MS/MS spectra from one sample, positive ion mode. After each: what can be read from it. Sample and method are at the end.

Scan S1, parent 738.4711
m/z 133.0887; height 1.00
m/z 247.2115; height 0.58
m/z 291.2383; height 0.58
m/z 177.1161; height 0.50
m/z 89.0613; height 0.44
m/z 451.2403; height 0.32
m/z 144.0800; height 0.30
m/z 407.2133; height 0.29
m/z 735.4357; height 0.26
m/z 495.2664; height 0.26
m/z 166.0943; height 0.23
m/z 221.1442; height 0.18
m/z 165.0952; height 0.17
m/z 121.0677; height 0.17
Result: Fragments with one fitting formula: 89.0613 C4H9O2+. Commonly read as 89.0613 (polyethylene glycol unit), though other structures fit. Formula: undetermined. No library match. tR 416 s.

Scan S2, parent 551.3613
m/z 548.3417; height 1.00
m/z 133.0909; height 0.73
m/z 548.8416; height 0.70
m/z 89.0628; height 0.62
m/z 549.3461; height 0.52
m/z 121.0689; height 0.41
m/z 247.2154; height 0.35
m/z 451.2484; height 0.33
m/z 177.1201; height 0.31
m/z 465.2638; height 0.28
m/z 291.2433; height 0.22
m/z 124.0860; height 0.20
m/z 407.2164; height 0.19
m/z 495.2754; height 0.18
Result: Ion formula probably C29H52NaO8+. Another ion of the same compound would help confirm this. tR 427 s.

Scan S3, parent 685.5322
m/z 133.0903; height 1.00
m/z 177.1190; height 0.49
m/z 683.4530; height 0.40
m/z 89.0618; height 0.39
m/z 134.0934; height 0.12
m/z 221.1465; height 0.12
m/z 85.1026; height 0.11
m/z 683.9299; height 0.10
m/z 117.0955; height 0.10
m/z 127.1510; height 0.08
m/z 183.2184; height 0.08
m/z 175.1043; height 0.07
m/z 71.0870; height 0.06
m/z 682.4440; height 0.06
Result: Fragments with one fitting formula: 85.1026 C6H13+, 71.0870 C5H11+. Formula: undetermined. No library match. tR 437 s.

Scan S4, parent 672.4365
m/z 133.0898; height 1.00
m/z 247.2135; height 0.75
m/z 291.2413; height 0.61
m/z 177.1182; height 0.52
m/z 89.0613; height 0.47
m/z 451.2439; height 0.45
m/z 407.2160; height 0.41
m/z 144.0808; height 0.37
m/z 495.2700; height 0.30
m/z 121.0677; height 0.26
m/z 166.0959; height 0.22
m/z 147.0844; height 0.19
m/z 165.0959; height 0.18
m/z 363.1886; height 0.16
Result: Fragments with one fitting formula: 89.0613 C4H9O2+. Commonly read as 89.0613 (polyethylene glycol unit), though other structures fit. Formula: undetermined. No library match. tR 417 s.

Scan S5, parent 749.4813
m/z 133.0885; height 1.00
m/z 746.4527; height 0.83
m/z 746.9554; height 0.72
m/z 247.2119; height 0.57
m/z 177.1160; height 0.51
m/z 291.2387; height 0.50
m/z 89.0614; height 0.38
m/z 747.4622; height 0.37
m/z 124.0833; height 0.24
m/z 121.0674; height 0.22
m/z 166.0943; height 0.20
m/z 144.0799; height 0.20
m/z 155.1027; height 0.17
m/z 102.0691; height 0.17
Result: Fragments with one fitting formula: 89.0614 C4H9O2+. Commonly read as 89.0614 (polyethylene glycol unit), though other structures fit. Formula: undetermined. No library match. tR 415 s.

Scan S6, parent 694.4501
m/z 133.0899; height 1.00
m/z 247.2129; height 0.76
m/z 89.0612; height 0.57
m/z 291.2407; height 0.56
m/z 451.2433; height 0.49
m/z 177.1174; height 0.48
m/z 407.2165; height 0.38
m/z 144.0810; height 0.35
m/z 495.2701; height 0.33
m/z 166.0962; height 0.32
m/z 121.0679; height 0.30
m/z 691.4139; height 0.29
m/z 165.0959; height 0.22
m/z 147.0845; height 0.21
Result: Fragments with one fitting formula: 89.0612 C4H9O2+. Commonly read as 89.0612 (polyethylene glycol unit), though other structures fit. Formula: undetermined. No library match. tR 417 s.

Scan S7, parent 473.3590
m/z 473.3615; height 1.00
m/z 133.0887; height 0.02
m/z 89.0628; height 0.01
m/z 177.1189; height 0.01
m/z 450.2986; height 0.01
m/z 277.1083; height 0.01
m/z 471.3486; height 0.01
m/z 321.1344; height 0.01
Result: Ion formula probably C30H49O4+. This scan alone may not settle the call. tR 439 s.

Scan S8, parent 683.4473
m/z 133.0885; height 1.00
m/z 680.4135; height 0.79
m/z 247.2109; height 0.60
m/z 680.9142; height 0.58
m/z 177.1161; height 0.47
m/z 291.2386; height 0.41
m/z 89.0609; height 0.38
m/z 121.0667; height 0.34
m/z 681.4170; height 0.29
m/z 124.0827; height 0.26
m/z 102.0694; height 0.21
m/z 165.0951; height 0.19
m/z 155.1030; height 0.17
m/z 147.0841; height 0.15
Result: Fragments with one fitting formula: 89.0609 C4H9O2+. Commonly read as 89.0609 (polyethylene glycol unit), though other structures fit. Formula: undetermined. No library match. tR 416 s.

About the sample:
Sample origin: Homo sapiens
Acquired on: maXis
Preparation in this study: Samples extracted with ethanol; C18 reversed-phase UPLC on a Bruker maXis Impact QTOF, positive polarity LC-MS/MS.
Clinical group: healthy late preterm infant
Method: C18 RP-UPLC maXis Impact positive mode
Material: skin swab
Repository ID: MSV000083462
